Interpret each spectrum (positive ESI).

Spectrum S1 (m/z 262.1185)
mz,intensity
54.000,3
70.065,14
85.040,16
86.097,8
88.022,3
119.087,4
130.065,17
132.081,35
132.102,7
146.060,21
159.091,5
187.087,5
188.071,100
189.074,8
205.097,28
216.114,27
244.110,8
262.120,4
Tentatively Glycyl-tryptophan, NCC(=O)NC(Cc1c[nH]c2ccccc12)C(=O)O or a related isomer (C13H15N3O3, [M+H]+). Estimated probability 0.66. Retention 91 s.
Fragment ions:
- 262.120 C13H16N3O3+ (precursor)
- 216.114 C12H14N3O+ loss of CH2O2
- 205.097 C11H13N2O2+ loss of C2H3NO
- 188.071 C11H10NO2+ loss of C2H6N2O
- 187.087 C11H11N2O+ loss of C2H5NO2
- 159.091 C10H11N2+ loss of C3H5NO3
- 146.060 C9H8NO+ loss of C4H8N2O2
- 132.081 C9H10N+ loss of C4H6N2O3
- 130.065 C9H8N+ loss of C4H8N2O3
- 86.097 C5H12N+ loss of C8H4N2O3
- 85.040 C3H5N2O+ loss of C10H11NO2
- 70.065 C4H8N+ loss of C9H8N2O3
Possible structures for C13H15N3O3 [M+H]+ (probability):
- Glycyl-tryptophan, NCC(=O)NC(Cc1c[nH]c2ccccc12)C(=O)O: 0.66
- something else: 0.34

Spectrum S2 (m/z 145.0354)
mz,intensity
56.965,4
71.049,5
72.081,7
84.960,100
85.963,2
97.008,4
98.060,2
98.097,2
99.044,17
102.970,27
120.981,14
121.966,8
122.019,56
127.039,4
Small ions: 99.044 C5H7O2+, 71.049 C4H7O+. No formula scored well. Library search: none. Retention 91 s.

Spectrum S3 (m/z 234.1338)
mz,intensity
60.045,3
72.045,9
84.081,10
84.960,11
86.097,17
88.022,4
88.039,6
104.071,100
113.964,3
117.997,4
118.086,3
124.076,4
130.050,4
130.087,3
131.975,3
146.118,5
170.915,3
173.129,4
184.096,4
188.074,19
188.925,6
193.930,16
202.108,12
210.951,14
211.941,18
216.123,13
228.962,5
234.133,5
[M+H]+ of C10H19NO5; best candidate, uncertain: Methyl pantothenate, COC(=O)CCNC(=O)C(O)C(C)(C)CO. Class: Carboxylic acids and derivatives. This scan alone may not settle the call. Estimated probability 0.51. Retention 91 s.
Fragment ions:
- 234.133 C10H20NO5+ (precursor)
- 216.123 C10H18NO4+ loss of H2O
- 202.108 C9H16NO4+ loss of CH4O
- 184.096 C9H14NO3+ loss of CH6O2
- 146.118 C7H16NO2+ loss of C3H4O3
- 124.076 C7H10NO+ loss of C3H10O4
- 104.071 C4H10NO2+ loss of C6H10O3
- 88.039 C3H6NO2+ loss of C7H14O3
- 86.097 C5H12N+ loss of C5H8O5
- 84.081 C5H10N+ loss of C5H10O5
- 72.045 C3H6NO+ loss of C7H14O4
Possible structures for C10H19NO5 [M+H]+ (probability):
- Methyl pantothenate, COC(=O)CCNC(=O)C(O)C(C)(C)CO: 0.51
- something else: 0.49

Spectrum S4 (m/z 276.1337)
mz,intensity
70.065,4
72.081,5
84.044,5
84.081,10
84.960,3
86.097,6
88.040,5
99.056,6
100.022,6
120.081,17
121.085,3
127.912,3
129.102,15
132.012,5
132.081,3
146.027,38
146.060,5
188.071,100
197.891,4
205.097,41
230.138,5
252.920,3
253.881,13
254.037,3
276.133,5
[M+H]+ of C14H17N3O3; probably Alanyl-tryptophan, CC(N)C(=O)NC(Cc1c[nH]c2ccccc12)C(=O)O or a near isomer. Class: Carboxylic acids and derivatives. Estimated probability 0.76. Retention 92 s.
Fragment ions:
- 276.133 C14H18N3O3+ (precursor)
- 205.097 C11H13N2O2+ loss of C3H5NO
- 188.071 C11H10NO2+ loss of C3H8N2O
- 146.060 C9H8NO+ loss of C5H10N2O2
- 129.102 C6H13N2O+ loss of C8H5NO2
- 120.081 C8H10N+ loss of C6H8N2O3
- 99.056 C4H7N2O+ loss of C10H11NO2
- 88.040 C3H6NO2+ loss of C11H12N2O
- 86.097 C5H12N+ loss of C9H6N2O3
- 84.081 C5H10N+ loss of C9H8N2O3
- 84.044 C4H6NO+ loss of C10H12N2O2
- 72.081 C4H10N+
- 70.065 C4H8N+
Possible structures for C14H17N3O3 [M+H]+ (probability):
- Alanyl-tryptophan, CC(N)C(=O)NC(Cc1c[nH]c2ccccc12)C(=O)O: 0.76
- something else: 0.24

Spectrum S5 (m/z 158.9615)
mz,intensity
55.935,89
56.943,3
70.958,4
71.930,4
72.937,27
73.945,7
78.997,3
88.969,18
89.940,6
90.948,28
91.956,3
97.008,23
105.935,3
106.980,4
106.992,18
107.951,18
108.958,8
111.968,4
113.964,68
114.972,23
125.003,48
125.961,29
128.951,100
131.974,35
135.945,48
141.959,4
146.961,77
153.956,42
Reads as inorganic or metal-containing ion. Estimated probability 0.80. Retention 96 s.

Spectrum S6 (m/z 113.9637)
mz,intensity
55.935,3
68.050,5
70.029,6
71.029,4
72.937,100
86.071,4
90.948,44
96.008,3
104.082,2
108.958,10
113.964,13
Reads as iron adduct ion (FeC2H4NO+). Estimated probability 0.97. Retention 96 s.

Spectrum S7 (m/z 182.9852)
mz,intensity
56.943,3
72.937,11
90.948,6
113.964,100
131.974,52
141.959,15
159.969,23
Reads as inorganic or metal-containing ion. Estimated probability 0.80. Retention 98 s.

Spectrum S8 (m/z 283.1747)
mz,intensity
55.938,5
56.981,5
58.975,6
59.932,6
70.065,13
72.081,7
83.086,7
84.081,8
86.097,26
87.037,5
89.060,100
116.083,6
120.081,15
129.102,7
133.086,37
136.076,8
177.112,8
Small ions: 136.076 C8H10NO+, 133.086 C6H13O3+, 129.102 C6H13N2O+, 120.081 C8H10N+, 89.060 C4H9O2+, 86.097 C5H12N+, 84.081 C5H10N+, 83.086 C6H11+, 72.081 C4H10N+, 70.065 C4H8N+. Often a marker: 133.086 (polyethylene glycol unit), 89.060 (polyethylene glycol unit), 86.097 (leucine or isoleucine immonium); isomers are possible. No formula scored well. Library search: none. Retention 99 s.

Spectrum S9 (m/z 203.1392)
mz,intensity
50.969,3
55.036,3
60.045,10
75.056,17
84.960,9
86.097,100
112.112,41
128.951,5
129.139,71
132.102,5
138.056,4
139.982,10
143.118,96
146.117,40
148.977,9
C9H19N2O3+; most likely C9H18N2O3 as [M+H]+. No structure assigned. Estimated probability 0.83. Retention 101 s.
Fragment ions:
- 146.117 C7H16NO2+ loss of C2H3NO
- 143.118 C7H15N2O+ loss of C2H4O2
- 132.102 C6H14NO2+ loss of C3H5NO
- 129.139 C7H17N2+ loss of C2H2O3
- 112.112 C7H14N+ loss of C2H5NO3
- 86.097 C5H12N+ loss of C4H7NO3
- 75.056 C2H7N2O+ loss of C7H12O2
- 60.045 C2H6NO+ loss of C7H13NO2
Possible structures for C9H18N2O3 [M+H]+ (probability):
- methyl (2S,3S)-2-[(2-aminoacetyl)amino]-3-methylpentanoate, CCC(C)C(NC(=O)CN)C(=O)OC: 0.11
- something else: 0.89

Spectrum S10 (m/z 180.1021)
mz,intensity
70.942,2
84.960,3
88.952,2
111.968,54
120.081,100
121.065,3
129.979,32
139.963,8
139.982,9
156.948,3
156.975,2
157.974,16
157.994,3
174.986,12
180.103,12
Likely Methyl l-phenylalaninate, COC(=O)C(N)Cc1ccccc1 (C10H13NO2, [M+H]+). Much of the strong signal is not assigned to this ion. Retention 102 s.

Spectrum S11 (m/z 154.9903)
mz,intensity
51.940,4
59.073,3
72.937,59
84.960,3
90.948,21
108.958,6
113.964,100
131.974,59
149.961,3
Reads as inorganic or metal-containing ion. Estimated probability 0.80. Retention 103 s.

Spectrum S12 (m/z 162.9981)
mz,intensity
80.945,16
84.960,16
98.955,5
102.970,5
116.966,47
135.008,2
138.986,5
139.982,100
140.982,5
Reads as inorganic or metal-containing ion. Estimated probability 0.80. Retention 103 s.

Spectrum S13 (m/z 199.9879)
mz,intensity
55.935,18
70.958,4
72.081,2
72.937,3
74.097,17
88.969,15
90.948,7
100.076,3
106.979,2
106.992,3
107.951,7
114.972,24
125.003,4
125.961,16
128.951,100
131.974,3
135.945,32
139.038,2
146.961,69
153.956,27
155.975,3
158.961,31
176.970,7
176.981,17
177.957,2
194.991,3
Reads as inorganic or metal-containing ion. Estimated probability 0.80. Retention 103 s.

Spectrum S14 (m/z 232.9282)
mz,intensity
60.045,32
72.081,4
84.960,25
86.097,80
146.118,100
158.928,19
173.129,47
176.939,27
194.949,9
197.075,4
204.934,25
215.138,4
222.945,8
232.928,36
Reads as inorganic or metal-containing ion. This scan alone may not settle the call. Estimated probability 0.78. Retention 104 s.

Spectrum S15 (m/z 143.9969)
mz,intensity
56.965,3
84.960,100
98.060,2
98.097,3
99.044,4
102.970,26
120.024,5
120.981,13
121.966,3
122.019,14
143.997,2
Reads as inorganic or metal-containing ion. Estimated probability 0.80. Retention 104 s.

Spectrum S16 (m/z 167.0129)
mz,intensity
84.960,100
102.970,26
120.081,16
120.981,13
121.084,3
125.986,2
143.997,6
Reads as calcium adduct ion (CaC5H7N2O2+). Estimated probability 0.86. Retention 105 s.

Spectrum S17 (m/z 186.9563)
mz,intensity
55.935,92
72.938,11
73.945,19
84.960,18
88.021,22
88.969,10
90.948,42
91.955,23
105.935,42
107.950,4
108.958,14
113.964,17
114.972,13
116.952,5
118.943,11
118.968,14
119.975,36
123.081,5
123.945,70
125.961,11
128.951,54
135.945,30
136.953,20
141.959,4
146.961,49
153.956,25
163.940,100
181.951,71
Reads as inorganic or metal-containing ion. Estimated probability 0.80. Retention 110 s.

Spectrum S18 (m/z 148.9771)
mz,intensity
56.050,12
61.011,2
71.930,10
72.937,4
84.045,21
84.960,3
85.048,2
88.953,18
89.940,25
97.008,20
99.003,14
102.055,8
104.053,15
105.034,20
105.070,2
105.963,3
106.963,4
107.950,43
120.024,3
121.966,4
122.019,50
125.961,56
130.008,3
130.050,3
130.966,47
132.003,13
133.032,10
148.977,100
Reads as iron adduct ion (FeC2H7NO3+). Estimated probability 0.97. Retention 112 s.

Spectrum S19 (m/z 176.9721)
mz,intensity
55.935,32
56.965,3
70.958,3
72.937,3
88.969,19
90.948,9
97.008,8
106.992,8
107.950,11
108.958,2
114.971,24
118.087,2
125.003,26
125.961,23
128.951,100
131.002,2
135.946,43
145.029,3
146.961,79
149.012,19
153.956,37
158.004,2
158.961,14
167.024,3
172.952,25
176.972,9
Reads as inorganic or metal-containing ion. Estimated probability 0.80. Retention 113 s.
